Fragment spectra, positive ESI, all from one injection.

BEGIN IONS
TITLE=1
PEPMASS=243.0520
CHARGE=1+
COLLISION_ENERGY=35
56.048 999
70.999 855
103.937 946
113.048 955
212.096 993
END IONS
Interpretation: Ion formula C11H12KN2O2+; adduct and structure open. This ion alone may not settle the call. tR 5.1 min.

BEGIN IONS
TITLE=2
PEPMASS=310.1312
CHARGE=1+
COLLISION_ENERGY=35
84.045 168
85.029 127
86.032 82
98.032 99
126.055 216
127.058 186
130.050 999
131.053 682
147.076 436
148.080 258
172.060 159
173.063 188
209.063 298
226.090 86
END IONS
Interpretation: C11H21N2O8+; most likely C11H20N2O8 as [M+H]+. No structure assigned. The selected precursor is its M+1 isotope peak. tR 7.3 min.

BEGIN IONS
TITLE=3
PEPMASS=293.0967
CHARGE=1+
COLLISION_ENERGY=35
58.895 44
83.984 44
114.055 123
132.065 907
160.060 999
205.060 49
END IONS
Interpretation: [M+H]+ of C10H16N2O8; probably EDTA, O=C(O)CN(CCN(CC(=O)O)CC(=O)O)CC(=O)O or a near isomer. tR 14.0 min.
Peak assignments: 160.060 = C6H10NO4+; 132.065 = C5H10NO3+; 114.055 = C5H8NO2+
Chance of each structure for C10H16N2O8 [M+H]+: 0.47 EDTA, O=C(O)CN(CCN(CC(=O)O)CC(=O)O)CC(=O)O; 0.53 not listed

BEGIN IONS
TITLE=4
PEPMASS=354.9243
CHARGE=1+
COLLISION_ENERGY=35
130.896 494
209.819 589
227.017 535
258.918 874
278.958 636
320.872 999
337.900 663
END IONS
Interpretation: Likely inorganic or metal-containing ion. tR 14.1 min.

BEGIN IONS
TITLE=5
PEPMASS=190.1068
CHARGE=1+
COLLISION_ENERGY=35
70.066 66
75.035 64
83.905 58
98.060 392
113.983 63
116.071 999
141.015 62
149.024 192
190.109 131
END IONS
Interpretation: Ion formula C8H16NO4+; adduct and structure open. This scan alone may not settle the call. tR 15.4 min.
Peak assignments: 190.109 = precursor; 116.071 = C5H10NO2+ loss of C3H6O2; 98.060 = C5H8NO+ loss of C3H8O3

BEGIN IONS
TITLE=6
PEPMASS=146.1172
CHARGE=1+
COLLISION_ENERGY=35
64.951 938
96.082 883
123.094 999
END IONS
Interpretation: Best ion formula, uncertain: C7H16NO2+. Much of the strong signal is not assigned to this ion. tR 23.0 min.

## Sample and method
Source: Mus musculus
Mass spectrometer: Thermo Q Exactive Orbitrap
Sample: genotype: Akita diabetic dam; treatment: 13C-glucose infusion of dam for 3 hours; health: diabetic pregnancy (hyperglycemic); material: maternal serum; time: embryonic day 10; chromatography: HILIC; SeQuant ZIC-HILIC (150 x 2.1mm,5um)
Data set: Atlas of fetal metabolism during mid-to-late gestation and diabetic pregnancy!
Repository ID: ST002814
